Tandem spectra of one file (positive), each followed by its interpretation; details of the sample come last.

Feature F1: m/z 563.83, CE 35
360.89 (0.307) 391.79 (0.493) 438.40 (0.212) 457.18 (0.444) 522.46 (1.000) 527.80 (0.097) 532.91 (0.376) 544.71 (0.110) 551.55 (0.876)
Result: Likely inorganic or metal-containing ion. Observed at 8.5 min.

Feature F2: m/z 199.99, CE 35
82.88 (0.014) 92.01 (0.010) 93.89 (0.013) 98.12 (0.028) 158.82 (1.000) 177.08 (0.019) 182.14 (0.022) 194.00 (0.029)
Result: Likely inorganic or metal-containing ion. Observed at 8.6 min.

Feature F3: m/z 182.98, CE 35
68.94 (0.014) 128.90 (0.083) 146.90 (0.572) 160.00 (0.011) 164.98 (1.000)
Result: Likely inorganic or metal-containing ion. Observed at 8.8 min.

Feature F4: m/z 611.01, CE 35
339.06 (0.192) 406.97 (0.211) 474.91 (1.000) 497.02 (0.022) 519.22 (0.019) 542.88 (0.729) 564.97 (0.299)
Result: Likely inorganic or metal-containing ion. The spectrum may be mixed. Observed at 10.6 min.

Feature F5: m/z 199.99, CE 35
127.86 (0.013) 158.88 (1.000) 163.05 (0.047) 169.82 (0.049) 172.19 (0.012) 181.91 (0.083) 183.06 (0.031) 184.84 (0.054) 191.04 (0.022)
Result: Likely inorganic or metal-containing ion. Observed at 8.9 min.

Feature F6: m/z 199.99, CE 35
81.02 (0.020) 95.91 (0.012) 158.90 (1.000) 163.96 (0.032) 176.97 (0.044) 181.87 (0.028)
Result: Likely inorganic or metal-containing ion. The spectrum may be mixed. Observed at 8.5 min.

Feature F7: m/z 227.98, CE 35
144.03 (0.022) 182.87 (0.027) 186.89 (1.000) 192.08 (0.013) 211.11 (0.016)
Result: Likely inorganic or metal-containing ion. Observed at 8.6 min.

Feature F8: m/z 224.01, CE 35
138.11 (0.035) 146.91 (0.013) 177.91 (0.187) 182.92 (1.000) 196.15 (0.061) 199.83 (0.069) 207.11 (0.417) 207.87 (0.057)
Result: Likely inorganic or metal-containing ion. Observed at 8.9 min.

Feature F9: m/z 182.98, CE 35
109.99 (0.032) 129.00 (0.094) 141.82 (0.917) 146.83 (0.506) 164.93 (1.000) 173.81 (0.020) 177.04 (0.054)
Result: Likely inorganic or metal-containing ion. Observed at 9.2 min.

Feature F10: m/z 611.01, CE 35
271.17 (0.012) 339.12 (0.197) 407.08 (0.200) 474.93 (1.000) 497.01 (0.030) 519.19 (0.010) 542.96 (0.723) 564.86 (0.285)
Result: Likely inorganic or metal-containing ion. Observed at 10.6 min.

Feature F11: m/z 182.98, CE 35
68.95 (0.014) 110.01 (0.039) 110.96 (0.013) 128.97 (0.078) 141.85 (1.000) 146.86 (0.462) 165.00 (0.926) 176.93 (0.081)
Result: Likely inorganic or metal-containing ion. Observed at 9.3 min.

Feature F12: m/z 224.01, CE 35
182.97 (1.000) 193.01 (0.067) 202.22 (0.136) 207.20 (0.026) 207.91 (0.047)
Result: Likely inorganic or metal-containing ion. The spectrum may be mixed. Observed at 8.9 min.

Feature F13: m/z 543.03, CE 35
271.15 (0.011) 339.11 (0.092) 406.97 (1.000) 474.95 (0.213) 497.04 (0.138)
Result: Likely inorganic or metal-containing ion. Observed at 10.6 min.

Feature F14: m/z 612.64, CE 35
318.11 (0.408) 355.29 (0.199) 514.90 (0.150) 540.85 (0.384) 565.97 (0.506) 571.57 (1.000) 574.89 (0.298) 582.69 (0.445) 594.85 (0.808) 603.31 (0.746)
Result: Likely inorganic or metal-containing ion. Observed at 8.8 min.

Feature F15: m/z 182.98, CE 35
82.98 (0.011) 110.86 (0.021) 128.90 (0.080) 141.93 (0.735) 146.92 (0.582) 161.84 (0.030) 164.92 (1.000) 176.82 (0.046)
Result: Likely inorganic or metal-containing ion. Observed at 8.7 min.

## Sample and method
Listed for the study as a whole: food metagenome, blank sample
Mass spectrometer: LTQ-FT (Thermo Fisher Scientific)
Sample metadata: food: Pork sausage Vienna; organism: food metagenome
Title: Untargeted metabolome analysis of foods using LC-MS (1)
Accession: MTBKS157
